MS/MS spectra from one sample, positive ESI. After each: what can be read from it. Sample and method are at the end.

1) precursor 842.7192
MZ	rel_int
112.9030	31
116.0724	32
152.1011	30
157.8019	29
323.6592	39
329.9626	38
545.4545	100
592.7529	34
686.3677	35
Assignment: Ion C53H96NO6+, likely [M+NH4]+ of C53H92O6; structure open. Elutes at 26.0 min.

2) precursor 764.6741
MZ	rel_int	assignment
465.4230	21
467.4136	10
491.4354	41
493.4302	8
495.4761	7	C32H63O3+
519.4575	7
521.4691	7
523.4984	10
547.4945	4	C32H67O6+
549.4893	24	C35H65O4+
551.5020	2
575.6061	3
577.5187	100	C37H69O4+
747.6905	7
Assignment: Ion C47H90NO6+, likely [M+NH4]+ of C47H86O6; structure open. Elutes at 26.1 min.

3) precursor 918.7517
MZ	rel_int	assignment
267.2627	2
285.2589	4
317.2949	3
337.3026	8
571.4999	3
595.5516	2
597.5825	65	C38H77O4+
599.5055	86
600.2368	2
601.5050	6
619.5554	6
621.5176	38
623.5258	24	C38H71O6+
625.5507	2
647.5475	3
883.7516	9
901.7642	100
Assignment: Tentative composition C59H100NO6+. Elutes at 26.1 min.

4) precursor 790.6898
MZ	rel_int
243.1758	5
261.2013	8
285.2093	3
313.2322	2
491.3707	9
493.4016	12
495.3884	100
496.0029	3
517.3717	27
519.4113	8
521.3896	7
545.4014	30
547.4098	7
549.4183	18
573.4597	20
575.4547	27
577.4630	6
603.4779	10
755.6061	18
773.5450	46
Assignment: The ion is C49H92NO6+. This scan alone may not settle the call. Some main peaks are unassigned, so the spectrum may be mixed. Elutes at 26.2 min.

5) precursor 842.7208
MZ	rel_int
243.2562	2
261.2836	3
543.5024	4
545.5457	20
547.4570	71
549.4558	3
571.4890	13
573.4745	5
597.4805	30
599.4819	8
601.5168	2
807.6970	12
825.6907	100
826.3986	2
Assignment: The ion is C53H96NO6+. Elutes at 26.2 min.

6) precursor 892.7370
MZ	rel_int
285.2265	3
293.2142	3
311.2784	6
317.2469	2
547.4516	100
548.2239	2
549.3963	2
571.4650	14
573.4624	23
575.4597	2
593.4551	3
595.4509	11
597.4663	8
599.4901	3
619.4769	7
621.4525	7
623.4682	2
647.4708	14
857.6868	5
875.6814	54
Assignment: The ion is C57H98NO6+. This scan alone may not settle the call. Elutes at 26.2 min.

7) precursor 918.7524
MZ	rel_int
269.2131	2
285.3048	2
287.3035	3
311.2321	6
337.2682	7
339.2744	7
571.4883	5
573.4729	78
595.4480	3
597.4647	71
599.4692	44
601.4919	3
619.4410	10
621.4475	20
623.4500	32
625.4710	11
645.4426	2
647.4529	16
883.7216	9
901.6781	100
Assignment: Tentative composition C59H100NO6+. Elutes at 26.2 min.

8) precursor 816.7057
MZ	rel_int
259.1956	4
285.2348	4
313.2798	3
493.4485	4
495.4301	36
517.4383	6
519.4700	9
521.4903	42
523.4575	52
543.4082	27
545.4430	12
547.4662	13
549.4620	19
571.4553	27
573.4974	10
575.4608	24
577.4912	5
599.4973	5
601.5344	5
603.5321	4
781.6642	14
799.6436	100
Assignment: Tentative composition C51H94NO6+. Elutes at 26.3 min.

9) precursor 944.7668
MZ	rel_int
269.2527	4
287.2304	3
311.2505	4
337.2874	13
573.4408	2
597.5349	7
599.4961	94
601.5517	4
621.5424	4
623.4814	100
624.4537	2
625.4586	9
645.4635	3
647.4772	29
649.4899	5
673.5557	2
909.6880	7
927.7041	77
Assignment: The ion is C61H102NO6+. This scan alone may not settle the call. Some main peaks are unassigned, so the spectrum may be mixed. Elutes at 26.3 min.

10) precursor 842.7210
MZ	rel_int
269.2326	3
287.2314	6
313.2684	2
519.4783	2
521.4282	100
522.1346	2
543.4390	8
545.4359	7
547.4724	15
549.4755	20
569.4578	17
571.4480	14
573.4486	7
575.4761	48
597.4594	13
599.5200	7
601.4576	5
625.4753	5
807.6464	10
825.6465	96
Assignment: Tentative composition C53H96NO6+. Some main peaks are unassigned, so the spectrum may be mixed. Elutes at 26.4 min.

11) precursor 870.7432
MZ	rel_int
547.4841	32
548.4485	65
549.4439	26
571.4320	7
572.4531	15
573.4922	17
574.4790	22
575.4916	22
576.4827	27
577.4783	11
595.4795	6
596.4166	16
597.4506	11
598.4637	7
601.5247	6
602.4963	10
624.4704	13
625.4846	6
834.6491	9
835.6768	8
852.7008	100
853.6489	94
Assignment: Tentative composition C55H98NO6+. The selected precursor is its M+2 isotope peak. Elutes at 26.4 min.

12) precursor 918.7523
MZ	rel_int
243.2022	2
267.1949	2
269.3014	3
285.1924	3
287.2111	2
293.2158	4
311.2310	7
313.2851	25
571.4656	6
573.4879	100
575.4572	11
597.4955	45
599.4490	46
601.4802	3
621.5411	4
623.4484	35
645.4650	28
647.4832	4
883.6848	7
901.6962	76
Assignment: The ion is C59H100NO6+. Elutes at 26.4 min.

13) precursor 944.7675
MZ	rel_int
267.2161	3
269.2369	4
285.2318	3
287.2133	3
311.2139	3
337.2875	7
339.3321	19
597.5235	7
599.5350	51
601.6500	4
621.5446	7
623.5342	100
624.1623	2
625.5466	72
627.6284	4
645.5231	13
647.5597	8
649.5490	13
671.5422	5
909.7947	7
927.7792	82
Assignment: The ion is C61H102NO6+. This scan alone may not settle the call. Elutes at 26.5 min.

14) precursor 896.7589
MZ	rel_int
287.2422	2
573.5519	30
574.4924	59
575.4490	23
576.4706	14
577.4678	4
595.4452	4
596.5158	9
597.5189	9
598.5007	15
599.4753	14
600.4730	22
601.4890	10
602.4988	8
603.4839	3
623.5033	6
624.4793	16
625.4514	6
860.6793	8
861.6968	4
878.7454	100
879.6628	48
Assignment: Tentative composition C57H100NO6+. The selected precursor is its M+2 isotope peak. Elutes at 26.5 min.

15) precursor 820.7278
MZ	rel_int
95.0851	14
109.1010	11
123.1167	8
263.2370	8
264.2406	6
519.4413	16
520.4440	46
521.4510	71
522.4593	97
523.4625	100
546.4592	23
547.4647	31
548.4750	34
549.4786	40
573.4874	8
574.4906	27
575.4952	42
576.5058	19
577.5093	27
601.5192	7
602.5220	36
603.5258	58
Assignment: Tentative composition C51H96NO6+. The selected precursor is its M+2 isotope peak. Elutes at 26.5 min.

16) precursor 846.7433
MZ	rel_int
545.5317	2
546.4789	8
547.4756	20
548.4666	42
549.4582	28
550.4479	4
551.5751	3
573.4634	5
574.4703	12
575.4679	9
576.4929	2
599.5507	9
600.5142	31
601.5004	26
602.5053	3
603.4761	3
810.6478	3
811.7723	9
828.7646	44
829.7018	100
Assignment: Tentative composition C53H98NO6+. The selected precursor is its M+2 isotope peak. Elutes at 26.6 min.

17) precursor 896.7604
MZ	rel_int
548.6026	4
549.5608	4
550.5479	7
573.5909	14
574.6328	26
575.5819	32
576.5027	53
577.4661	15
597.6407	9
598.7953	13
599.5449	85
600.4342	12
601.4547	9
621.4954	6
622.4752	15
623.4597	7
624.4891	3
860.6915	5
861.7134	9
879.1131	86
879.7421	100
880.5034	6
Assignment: The ion is C57H100NO6+. The selected precursor is its M+2 isotope peak. Elutes at 26.6 min.

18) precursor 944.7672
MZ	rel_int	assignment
269.2473	4	C17H33O2+
287.2306	3
293.2176	3
311.2365	5	C22H31O+
313.2742	23	C19H37O3+
597.5153	5
599.5169	85	C43H67O+
600.2477	2
601.5110	5
621.4968	2
623.5146	100
625.4971	6	C44H65O2+
671.5012	21	C45H67O4+
909.7509	4
927.1450	4
927.7700	46	C61H101NO5+•
Assignment: The ion is C61H102NO6+. Elutes at 26.6 min.

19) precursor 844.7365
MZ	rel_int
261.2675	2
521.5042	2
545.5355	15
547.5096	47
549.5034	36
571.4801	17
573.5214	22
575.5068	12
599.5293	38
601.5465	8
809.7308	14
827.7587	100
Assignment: The ion is C53H98NO6+. This scan alone may not settle the call. Elutes at 26.7 min.

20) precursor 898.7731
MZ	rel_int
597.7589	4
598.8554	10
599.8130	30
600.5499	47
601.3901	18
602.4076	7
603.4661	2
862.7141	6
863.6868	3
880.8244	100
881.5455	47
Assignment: Tentative composition C57H102NO6+. The selected precursor is its M+2 isotope peak. Elutes at 26.7 min.

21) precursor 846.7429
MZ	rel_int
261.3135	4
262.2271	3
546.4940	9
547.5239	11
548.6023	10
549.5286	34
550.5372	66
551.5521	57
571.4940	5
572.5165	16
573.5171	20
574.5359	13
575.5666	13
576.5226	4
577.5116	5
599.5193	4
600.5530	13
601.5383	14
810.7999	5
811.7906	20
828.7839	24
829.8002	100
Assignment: Tentative composition C53H98NO6+. The selected precursor is its M+2 isotope peak. Elutes at 26.7 min.

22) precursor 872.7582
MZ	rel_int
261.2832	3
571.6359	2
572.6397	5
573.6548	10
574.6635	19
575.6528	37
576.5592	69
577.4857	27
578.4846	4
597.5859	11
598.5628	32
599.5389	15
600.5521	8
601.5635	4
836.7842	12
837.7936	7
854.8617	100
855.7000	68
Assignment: Tentative composition C55H100NO6+. The selected precursor is its M+2 isotope peak. Elutes at 26.8 min.

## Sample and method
Source: Homo sapiens
Method: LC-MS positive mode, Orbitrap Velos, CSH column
Extract: modified Folch chloroform/methanol
Material: plasma
Title: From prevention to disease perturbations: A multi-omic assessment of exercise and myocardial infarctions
